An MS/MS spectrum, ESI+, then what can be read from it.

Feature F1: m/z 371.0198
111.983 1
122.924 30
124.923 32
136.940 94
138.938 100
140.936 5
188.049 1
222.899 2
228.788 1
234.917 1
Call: Likely inorganic or metal-containing ion.
